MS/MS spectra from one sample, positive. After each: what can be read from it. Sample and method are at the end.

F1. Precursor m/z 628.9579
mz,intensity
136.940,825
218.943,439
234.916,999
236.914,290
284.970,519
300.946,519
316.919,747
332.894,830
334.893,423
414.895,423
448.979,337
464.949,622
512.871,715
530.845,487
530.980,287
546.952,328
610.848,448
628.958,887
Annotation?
Likely inorganic or metal-containing ion. Retention time: 0.4 min.

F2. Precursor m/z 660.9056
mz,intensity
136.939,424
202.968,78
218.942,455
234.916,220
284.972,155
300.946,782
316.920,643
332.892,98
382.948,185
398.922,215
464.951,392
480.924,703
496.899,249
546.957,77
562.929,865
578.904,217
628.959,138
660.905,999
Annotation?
Likely inorganic or metal-containing ion. Retention time: 0.4 min.

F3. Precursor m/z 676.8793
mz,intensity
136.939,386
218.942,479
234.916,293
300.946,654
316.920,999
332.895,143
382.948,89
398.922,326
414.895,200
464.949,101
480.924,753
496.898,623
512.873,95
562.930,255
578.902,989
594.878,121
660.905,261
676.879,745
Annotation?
Likely inorganic or metal-containing ion. Retention time: 0.4 min.

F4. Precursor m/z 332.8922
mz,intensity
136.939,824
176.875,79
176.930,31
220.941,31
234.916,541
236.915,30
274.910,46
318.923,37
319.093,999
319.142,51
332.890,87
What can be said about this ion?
Likely inorganic or metal-containing ion. Retention time: 0.4 min.

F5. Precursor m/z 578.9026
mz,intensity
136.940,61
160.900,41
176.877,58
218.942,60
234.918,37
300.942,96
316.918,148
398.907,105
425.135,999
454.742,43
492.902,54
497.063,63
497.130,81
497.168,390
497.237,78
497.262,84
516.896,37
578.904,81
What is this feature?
Likely inorganic or metal-containing ion. This scan alone may not settle the call. Retention time: 0.5 min.

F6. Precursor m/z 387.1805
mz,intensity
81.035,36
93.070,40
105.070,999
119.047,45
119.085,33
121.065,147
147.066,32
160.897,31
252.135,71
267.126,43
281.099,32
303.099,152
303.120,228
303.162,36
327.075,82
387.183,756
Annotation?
Ion C22H27O6+, likely [M+H]+ of C22H26O6; structure open. This scan alone may not settle the call. Retention time: 0.5 min.
Ranked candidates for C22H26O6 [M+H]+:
Cc1ccc(C2OC3COC(c4ccc(C)cc4)OC3C(C(O)CO)O2)cc1 (27%)
Cc1ccc(COC2OC3COC(c4ccc(C)cc4)OC3C(O)C2O)cc1 (8%)
Cc1ccccc1C1OC2COC(c3ccccc3C)OC2C(C(O)CO)O1 (4%)
Cc1ccc(C2OCC(C(O)C(O)C3COC(c4ccc(C)cc4)O3)O2)cc1 (3%)
Cc1ccc(C2OCC(C3OC(c4ccc(C)cc4)OC3C(O)CO)O2)cc1 (3%)
none of these (55%)
Fragment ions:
105.070 = C8H9+
121.065 = C8H9O+
387.183 = C22H27O6+ (precursor)

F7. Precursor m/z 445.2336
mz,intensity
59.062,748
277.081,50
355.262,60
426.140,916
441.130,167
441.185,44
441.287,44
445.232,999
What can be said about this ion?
The ion is C24H33N2O6+. This ion alone may not settle the call. Much of the strong signal is not assigned to this ion. Retention time: 0.5 min.

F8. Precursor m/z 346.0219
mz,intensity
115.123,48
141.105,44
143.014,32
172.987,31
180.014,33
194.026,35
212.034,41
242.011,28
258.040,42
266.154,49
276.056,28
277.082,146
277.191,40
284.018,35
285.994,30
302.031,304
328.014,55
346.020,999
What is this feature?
Precursor loses CO2 to 302.031. Small ions: 115.123 C6H15N2+. Retention time: 0.5 min.

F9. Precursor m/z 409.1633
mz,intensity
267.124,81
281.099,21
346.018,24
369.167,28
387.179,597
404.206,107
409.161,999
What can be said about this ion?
Ion formula probably C22H26NaO6+. This ion alone may not settle the call. Retention time: 0.5 min.

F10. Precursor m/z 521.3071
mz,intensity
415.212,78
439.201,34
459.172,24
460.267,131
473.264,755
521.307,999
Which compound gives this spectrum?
Ion formula probably C24H50KO9+. This ion alone may not settle the call. Retention time: 0.6 min.

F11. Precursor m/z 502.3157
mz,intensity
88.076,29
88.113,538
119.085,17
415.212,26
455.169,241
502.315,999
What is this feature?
Small ions: 88.113 C5H14N+, 88.076 C4H10NO+. Retention time: 0.6 min.

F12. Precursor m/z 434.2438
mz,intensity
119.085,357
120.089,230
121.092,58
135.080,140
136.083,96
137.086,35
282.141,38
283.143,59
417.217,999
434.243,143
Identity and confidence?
Candidate ion formulas, none certain: C26H32N3O3+ (82% of fragment height). The first would be C26H31N3O3 as [M+H]+. Assuming C26H32N3O3+: fragments: 417.217 C26H29N2O3+, 283.143 C17H19N2O2+, 135.080 C9H11O+, 119.085 C9H11+. Precursor loses NH3 to 417.217. Retention time: 0.6 min.

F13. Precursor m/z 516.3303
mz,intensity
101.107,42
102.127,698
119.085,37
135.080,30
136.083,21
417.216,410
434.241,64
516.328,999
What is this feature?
Small ions: 119.085 C9H11+, 102.127 C6H16N+, 101.107 C5H13N2+. Retention time: 0.6 min.

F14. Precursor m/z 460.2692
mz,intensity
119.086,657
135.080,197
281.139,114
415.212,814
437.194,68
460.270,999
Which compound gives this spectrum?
Ion formula probably C26H38NO6+. Retention time: 0.7 min.
Fragment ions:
119.086 = C9H11+
135.080 = C9H11O+
281.139 = C15H21O5+
415.212 = C24H31O6+
460.270 = C26H38NO6+ (precursor)

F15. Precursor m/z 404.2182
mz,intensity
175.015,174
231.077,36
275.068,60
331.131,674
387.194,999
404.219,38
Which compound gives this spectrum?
Likely metal adduct ion. Retention time: 0.8 min.

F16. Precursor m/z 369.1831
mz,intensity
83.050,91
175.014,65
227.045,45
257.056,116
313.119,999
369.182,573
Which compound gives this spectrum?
Ion formula probably C21H25N2O4+. Retention time: 0.8 min.
Fragment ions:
83.050 = C5H7O+
227.045 = C12H7N2O3+
257.056 = C13H9N2O4+
313.119 = C17H17N2O4+
369.182 = C21H25N2O4+ (precursor)

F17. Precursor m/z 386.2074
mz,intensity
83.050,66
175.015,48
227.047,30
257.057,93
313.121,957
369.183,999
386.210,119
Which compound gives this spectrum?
Ion formula probably C19H33NO5P+. Retention time: 0.8 min.
Fragment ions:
83.050 = C5H7O+
175.015 = C6H8O4P+
257.057 = C11H14O5P+
313.121 = C15H22O5P+
369.183 = C19H30O5P+
386.210 = C19H33NO5P+ (precursor)

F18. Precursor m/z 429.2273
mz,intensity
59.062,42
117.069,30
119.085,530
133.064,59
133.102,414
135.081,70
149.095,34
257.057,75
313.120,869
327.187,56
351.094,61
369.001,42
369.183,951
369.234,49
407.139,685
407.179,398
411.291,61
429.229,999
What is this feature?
Ion formula probably C25H33O6+. This scan alone may not settle the call. Retention time: 0.9 min.

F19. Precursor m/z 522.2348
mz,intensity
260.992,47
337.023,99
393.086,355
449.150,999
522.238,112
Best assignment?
Candidate ion formulas, none certain: C23H40NO10S+ (96% of fragment height). Retention time: 0.9 min.

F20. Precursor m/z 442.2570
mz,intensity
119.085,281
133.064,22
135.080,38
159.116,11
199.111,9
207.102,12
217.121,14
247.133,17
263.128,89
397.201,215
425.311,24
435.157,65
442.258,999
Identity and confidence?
Ion formula probably C26H36NO5+. Retention time: 0.9 min.
Fragment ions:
119.085 = C9H11+
133.064 = C9H9O+
135.080 = C9H11O+
207.102 = C12H15O3+
217.121 = C14H17O2+
247.133 = C15H19O3+
263.128 = C15H19O4+
397.201 = C24H29O5+
442.258 = C26H36NO5+ (precursor)

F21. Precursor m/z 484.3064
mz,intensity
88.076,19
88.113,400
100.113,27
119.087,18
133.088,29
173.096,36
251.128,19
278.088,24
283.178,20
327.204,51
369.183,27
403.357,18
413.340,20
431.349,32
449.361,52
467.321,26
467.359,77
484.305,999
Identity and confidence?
Candidate ion formulas, none certain: C29H42NO5+ (51% of fragment height). Small ions: 100.113 C6H14N+, 88.113 C5H14N+. Retention time: 1.0 min.

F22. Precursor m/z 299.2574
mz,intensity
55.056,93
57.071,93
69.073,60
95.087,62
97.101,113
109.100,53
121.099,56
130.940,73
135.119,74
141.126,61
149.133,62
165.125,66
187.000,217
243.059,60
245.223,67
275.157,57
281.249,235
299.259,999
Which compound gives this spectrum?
The ion is C18H35O3+. This scan alone may not settle the call. Retention time: 1.0 min.

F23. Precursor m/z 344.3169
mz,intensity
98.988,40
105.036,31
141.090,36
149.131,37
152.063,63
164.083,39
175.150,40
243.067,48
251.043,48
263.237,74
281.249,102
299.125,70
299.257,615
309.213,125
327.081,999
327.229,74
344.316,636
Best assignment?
Ion formula probably C20H42NO3+. This scan alone may not settle the call. Retention time: 1.0 min.

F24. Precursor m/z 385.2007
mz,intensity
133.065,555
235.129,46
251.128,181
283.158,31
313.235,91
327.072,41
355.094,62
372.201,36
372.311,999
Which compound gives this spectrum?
The ion is C23H29O5+. This scan alone may not settle the call. Much of the strong signal is not assigned to this ion. Retention time: 1.0 min.

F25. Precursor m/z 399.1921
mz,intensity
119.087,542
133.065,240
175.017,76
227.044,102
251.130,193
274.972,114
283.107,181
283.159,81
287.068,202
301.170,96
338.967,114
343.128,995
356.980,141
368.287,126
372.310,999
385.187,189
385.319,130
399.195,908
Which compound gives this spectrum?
Precursor loses C4H8 to 343.128. Retention time: 1.0 min.

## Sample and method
Species: Mus musculus
Run details: time: 10 months; material: plasma; treatment: maternal Mediterranean high-fat diet, no BPA
Project: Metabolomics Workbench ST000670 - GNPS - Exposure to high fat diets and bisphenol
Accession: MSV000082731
